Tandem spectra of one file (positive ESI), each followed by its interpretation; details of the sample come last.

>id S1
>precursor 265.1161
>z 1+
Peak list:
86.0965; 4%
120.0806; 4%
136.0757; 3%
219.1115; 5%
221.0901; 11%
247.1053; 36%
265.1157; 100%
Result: Neutral losses: H2O to 247.1053, CH2O2 to 219.1115. Ion formula probably C11H18N2NaO4+. Eluted at 5.6 min.

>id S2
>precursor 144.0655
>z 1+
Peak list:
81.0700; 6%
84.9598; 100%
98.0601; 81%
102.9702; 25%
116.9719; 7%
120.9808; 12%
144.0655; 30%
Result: Neutral losses: CH2O2 to 98.0601. Ion formula C6H10NO3+; adduct and structure open. Some main peaks are unassigned, so the spectrum may be mixed. Eluted at 5.6 min.

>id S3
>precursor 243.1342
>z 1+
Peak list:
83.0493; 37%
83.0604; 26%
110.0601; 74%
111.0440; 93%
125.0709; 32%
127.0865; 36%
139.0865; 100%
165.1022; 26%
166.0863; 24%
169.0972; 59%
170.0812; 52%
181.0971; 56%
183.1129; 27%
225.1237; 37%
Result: Neutral losses: H2O to 225.1237, C2H4O2 to 183.1129. Ion formula probably C11H19N2O4+. This spectrum alone may not be enough to confirm it. Eluted at 5.6 min.
